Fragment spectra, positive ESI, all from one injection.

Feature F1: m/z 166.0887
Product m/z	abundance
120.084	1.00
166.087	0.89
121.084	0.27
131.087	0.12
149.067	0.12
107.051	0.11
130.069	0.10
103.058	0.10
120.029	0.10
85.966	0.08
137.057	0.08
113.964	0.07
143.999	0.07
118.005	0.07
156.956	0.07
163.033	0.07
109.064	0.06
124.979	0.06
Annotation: The ion is C9H12NO2+. Retention time: 0.8 min.

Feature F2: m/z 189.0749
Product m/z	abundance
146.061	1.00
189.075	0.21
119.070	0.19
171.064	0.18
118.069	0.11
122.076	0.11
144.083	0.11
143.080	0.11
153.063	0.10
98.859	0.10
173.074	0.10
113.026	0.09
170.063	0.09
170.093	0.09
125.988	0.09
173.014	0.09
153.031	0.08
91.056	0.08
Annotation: Mass differences fit H2O to 171.064. By mass alone: 119.070 C5H11O3+, 113.026 C5H5O3+. Retention time: 1.1 min.

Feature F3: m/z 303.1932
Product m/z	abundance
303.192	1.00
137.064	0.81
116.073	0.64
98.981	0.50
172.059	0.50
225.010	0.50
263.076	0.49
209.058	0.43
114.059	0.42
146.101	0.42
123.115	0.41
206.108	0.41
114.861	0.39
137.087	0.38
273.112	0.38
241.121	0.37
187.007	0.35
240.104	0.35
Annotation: By mass alone: 116.073 C5H10NO2+. Retention time: 1.3 min.

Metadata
Source: Homo sapiens
Instrument: maXis
Preparation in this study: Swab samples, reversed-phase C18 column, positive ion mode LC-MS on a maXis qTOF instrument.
Material: swab, nose
Method: C18 column, positive mode, maXis
Data set: Surferbiome Morocco
Accession: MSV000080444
